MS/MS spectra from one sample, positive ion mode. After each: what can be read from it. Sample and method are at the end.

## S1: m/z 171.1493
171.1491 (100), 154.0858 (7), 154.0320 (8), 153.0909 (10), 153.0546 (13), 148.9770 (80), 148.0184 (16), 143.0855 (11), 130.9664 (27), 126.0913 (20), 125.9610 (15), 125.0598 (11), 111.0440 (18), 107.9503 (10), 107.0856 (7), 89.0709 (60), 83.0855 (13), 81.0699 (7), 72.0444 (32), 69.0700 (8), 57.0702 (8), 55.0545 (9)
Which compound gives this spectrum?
Ion formula C9H19N2O+; adduct and structure open. This scan alone may not settle the call. tR 1.3 min.

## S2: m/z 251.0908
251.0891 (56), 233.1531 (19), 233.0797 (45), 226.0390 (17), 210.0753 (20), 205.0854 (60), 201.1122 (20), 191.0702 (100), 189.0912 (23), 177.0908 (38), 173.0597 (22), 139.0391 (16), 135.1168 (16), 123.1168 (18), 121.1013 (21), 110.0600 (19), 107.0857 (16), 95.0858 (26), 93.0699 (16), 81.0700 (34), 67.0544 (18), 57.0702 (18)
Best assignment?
Mass differences fit H2O to 233.0797, CH2O2 to 205.0854, C2H4O2 to 191.0702, C2H2O3 to 177.0908. By mass alone: 139.0391 C7H7O3+, 123.1168 C9H15+, 121.1013 C9H13+, 110.0600 C6H8NO+, 107.0857 C8H11+, 95.0858 C7H11+, 93.0699 C7H9+, 81.0700 C6H9+, 67.0544 C5H7+, 57.0702 C4H9+. No formula scored well. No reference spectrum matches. tR 1.3 min.

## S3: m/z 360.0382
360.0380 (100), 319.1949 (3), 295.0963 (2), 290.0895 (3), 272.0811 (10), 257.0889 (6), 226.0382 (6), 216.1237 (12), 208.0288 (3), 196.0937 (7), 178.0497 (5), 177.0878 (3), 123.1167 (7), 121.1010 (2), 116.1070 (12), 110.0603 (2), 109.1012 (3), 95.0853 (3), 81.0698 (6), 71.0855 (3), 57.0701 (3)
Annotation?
By mass alone: 123.1167 C9H15+, 121.1010 C9H13+, 116.1070 C6H14NO+, 110.0603 C6H8NO+, 109.1012 C8H13+, 95.0853 C7H11+, 81.0698 C6H9+, 71.0855 C5H11+, 57.0701 C4H9+. No formula scored well. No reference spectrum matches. tR 1.3 min.

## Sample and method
Source: Alternaria
MS platform: Q Exactive
Preparation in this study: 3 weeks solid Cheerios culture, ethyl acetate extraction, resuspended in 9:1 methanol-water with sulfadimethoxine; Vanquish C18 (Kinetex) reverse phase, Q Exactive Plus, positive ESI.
Material: fungal culture extract
Time: 3 weeks
Method: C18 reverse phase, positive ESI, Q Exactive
Extract: ethyl acetate
Project: Chemical and Genetic Fungal Diversity
